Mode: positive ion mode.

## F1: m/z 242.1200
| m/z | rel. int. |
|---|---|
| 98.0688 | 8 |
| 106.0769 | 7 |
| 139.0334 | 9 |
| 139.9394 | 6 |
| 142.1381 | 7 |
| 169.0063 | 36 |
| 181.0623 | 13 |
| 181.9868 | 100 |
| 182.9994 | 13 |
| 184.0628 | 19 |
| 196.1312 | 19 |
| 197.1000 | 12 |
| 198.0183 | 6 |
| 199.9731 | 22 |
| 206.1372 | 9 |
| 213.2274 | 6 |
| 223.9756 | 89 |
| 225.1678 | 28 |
Ion formula probably C12H20NO2S+. This scan alone may not settle the call. Much of the strong signal is not assigned to this ion. tR 33.0 min.

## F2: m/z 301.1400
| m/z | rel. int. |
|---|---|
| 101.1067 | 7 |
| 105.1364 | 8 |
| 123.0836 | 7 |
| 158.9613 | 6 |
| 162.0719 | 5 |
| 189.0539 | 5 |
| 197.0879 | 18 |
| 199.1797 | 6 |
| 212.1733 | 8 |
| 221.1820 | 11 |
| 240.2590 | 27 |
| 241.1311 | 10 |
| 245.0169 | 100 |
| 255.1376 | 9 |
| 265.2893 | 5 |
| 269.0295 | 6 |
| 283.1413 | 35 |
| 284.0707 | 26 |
Ion formula probably C16H22NaO4+. This scan alone may not settle the call. tR 32.5 min.

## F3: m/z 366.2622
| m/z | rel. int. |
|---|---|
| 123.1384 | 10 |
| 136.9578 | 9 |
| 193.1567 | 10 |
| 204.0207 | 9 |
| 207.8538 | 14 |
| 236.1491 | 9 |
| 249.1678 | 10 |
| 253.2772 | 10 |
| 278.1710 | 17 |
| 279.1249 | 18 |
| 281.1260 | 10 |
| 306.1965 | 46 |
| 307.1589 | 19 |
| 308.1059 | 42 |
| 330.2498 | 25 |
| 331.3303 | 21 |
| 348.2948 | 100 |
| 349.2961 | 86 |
Ion formula probably C21H36NO4+. This scan alone may not settle the call. Much of the strong signal is not assigned to this ion. tR 33.1 min.

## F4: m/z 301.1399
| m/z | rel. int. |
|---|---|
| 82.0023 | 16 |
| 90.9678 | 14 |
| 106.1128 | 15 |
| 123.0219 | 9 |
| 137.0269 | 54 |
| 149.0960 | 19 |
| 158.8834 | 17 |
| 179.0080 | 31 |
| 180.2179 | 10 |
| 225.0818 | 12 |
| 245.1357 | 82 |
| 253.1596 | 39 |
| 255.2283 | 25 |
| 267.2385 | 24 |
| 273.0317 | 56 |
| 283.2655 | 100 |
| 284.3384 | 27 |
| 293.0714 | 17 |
Ion formula probably C16H22NaO4+. This scan alone may not settle the call. tR 33.2 min.

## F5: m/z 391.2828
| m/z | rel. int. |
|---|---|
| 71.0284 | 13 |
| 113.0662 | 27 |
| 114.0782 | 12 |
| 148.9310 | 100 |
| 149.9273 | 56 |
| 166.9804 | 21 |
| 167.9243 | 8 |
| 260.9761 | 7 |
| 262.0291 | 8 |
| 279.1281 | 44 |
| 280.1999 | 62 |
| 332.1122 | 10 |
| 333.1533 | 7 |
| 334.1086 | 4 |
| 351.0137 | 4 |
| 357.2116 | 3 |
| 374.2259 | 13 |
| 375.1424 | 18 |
Ion formula probably C24H39O4+. This scan alone may not settle the call. Much of the strong signal is not assigned to this ion. tR 31.5 min.

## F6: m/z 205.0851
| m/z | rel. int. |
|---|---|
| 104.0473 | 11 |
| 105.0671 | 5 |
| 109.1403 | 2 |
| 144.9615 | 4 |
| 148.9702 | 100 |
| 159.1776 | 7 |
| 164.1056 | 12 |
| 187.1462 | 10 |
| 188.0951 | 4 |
Ion formula probably C12H13O3+. This scan alone may not settle the call. Much of the strong signal is not assigned to this ion. tR 33.0 min.

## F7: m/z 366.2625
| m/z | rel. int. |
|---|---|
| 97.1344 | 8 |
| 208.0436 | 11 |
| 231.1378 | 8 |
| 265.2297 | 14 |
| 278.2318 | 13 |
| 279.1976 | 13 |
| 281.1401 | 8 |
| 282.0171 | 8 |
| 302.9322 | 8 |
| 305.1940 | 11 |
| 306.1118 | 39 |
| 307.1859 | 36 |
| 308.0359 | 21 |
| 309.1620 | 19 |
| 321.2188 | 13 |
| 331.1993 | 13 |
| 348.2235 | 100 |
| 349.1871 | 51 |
Ion formula probably C21H36NO4+. This scan alone may not settle the call. Much of the strong signal is not assigned to this ion. tR 32.5 min.

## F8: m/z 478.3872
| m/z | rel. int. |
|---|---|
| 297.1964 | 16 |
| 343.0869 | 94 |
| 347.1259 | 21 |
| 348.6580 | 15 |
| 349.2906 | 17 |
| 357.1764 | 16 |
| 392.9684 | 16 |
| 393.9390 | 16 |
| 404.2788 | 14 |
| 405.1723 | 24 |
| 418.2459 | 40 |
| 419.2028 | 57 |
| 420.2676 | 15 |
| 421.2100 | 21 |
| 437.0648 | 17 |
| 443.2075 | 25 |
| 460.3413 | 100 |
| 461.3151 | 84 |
Ion formula probably C29H52NO4+. This scan alone may not settle the call. Much of the strong signal is not assigned to this ion. tR 32.9 min.

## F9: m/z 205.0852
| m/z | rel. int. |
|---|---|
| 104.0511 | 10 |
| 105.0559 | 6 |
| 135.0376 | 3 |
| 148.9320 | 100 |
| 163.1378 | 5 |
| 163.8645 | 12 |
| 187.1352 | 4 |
Ion formula probably C12H13O3+. This scan alone may not settle the call. Much of the strong signal is not assigned to this ion. tR 32.1 min.

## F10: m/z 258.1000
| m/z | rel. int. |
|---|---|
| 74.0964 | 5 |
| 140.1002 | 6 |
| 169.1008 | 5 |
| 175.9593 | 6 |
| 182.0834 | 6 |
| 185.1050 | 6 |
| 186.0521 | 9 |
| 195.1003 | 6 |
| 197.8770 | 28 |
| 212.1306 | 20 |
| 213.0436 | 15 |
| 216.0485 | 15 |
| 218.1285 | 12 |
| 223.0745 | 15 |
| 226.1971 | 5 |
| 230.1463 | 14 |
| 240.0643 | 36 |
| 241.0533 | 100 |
Mass differences fit C2H7N to 213.0436. Small ions: 74.0964 C4H12N+. Formula: undetermined. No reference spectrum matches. tR 31.9 min.

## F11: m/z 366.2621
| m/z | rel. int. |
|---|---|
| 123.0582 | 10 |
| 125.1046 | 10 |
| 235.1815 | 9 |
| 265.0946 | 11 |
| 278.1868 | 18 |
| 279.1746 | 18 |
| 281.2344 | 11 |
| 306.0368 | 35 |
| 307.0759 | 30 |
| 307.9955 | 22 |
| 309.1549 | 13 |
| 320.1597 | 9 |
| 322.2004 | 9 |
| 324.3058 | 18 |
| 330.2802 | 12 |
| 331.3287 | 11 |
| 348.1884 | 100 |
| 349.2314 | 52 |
Ion formula probably C21H36NO4+. This scan alone may not settle the call. Much of the strong signal is not assigned to this ion. tR 32.0 min.

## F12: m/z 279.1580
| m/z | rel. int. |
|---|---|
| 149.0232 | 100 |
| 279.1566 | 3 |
Ion C16H23O4+, likely [M+H]+ of C16H22O4; structure open. tR 32.7 min.
Chance of each structure for C16H22O4 [M+H]+: 0.25 Octyl hydrogen phthalate, CCCCCCCCOC(=O)c1ccccc1C(=O)O; 0.06 Diisobutyl phthalate, CC(C)COC(=O)c1ccccc1C(=O)OCC(C)C; 0.06 Dibutyl phthalate, CCCCOC(=O)c1ccccc1C(=O)OCCCC; 0.63 not listed
Assigned peaks: m/z 149.0232 C8H5O3+ (C8H18O lost); m/z 279.1566 C16H23O4+ (precursor)

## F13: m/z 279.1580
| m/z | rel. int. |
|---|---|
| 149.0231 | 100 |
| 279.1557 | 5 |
Ion C16H23O4+, likely [M+H]+ of C16H22O4; structure open. tR 31.4 min.
Chance of each structure for C16H22O4 [M+H]+: 0.25 Octyl hydrogen phthalate, CCCCCCCCOC(=O)c1ccccc1C(=O)O; 0.06 Diisobutyl phthalate, CC(C)COC(=O)c1ccccc1C(=O)OCC(C)C; 0.06 Dibutyl phthalate, CCCCOC(=O)c1ccccc1C(=O)OCCCC; 0.63 not listed
Assigned peaks: m/z 149.0231 C8H5O3+ (C8H18O lost); m/z 279.1557 C16H23O4+ (precursor)

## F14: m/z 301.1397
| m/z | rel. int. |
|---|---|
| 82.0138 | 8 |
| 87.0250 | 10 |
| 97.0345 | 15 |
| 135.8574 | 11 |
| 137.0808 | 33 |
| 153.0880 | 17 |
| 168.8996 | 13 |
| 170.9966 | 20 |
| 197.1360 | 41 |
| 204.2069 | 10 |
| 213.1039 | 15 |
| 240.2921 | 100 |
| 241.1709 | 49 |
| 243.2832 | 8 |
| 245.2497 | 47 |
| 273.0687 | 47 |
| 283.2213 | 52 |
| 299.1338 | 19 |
Ion formula probably C16H22NaO4+. This scan alone may not settle the call. tR 32.1 min.

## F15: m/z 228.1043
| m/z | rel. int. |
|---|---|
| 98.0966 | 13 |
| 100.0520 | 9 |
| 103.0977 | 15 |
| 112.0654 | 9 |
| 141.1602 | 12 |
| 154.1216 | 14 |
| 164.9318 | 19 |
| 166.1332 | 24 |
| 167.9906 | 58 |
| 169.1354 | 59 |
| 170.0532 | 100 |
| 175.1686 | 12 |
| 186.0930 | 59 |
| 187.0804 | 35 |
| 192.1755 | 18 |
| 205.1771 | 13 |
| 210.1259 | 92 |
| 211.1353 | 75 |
Mass differences fit C2H2O to 186.0930. Small ions: 98.0966 C6H12N+. Formula: undetermined. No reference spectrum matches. tR 33.5 min.

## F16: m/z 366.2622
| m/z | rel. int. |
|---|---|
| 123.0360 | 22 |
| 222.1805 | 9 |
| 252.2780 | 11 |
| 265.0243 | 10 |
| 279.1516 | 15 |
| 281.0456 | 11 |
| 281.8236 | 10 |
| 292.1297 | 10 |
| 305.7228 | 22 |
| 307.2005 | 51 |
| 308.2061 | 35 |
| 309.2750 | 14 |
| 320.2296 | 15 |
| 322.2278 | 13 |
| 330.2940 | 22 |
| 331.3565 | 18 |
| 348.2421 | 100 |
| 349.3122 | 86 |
Ion formula probably C21H36NO4+. This scan alone may not settle the call. Much of the strong signal is not assigned to this ion. tR 33.6 min.

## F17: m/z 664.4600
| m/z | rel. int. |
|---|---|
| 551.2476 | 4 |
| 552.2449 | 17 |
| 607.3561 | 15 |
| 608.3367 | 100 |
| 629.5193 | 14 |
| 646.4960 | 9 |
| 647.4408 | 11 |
Ion formula probably C42H64O4P+. What was isolated is the M+1 isotope of that ion. tR 31.8 min.

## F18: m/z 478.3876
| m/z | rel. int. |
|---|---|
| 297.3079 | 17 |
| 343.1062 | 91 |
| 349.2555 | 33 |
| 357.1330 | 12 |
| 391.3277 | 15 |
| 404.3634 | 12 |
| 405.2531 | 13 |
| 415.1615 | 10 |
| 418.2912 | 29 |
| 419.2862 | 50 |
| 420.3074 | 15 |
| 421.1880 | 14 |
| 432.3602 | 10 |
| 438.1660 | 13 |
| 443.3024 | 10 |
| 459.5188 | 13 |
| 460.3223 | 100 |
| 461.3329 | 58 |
Ion formula probably C29H52NO4+. This scan alone may not settle the call. Much of the strong signal is not assigned to this ion. tR 32.2 min.

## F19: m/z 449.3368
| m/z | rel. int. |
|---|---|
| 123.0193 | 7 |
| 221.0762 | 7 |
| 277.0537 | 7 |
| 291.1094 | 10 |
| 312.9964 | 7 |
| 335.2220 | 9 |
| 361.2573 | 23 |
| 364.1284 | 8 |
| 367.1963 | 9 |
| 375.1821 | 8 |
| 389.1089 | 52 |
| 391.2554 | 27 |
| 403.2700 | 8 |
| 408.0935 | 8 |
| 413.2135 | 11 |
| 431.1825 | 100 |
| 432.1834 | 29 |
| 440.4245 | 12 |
Ion formula probably C26H45N2O4+. This scan alone may not settle the call. Much of the strong signal is not assigned to this ion. tR 34.1 min.

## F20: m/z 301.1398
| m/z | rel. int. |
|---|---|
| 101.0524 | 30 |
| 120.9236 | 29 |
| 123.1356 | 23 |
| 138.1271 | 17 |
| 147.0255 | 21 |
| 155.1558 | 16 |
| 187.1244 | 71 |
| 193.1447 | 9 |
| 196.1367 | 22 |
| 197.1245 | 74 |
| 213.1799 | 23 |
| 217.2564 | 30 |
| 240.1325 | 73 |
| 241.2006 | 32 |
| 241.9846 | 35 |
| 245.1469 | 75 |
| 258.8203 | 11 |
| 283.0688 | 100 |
Ion formula probably C16H22NaO4+. This scan alone may not settle the call. tR 33.6 min.

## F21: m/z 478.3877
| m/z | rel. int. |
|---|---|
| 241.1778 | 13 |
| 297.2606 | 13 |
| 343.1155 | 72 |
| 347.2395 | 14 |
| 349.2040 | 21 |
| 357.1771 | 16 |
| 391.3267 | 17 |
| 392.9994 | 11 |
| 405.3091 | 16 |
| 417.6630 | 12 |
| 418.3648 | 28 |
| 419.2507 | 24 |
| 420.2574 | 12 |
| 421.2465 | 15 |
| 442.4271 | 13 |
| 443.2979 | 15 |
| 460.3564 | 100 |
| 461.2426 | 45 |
Ion formula probably C29H52NO4+. This scan alone may not settle the call. Much of the strong signal is not assigned to this ion. tR 31.8 min.

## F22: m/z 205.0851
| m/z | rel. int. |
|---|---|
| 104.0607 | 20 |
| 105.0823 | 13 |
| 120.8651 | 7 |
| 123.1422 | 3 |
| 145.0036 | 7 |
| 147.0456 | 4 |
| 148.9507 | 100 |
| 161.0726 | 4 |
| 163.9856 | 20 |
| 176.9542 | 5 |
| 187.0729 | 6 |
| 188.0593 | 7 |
Ion formula probably C12H13O3+. This scan alone may not settle the call. Much of the strong signal is not assigned to this ion. tR 33.9 min.

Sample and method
Acquired on: LTQ Velos ETD
Study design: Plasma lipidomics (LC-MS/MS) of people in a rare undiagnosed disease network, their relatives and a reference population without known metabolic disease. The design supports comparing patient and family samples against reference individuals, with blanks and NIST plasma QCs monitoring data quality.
Run type: blank
Method: LC-MS/MS lipidomics positive mode
Dataset: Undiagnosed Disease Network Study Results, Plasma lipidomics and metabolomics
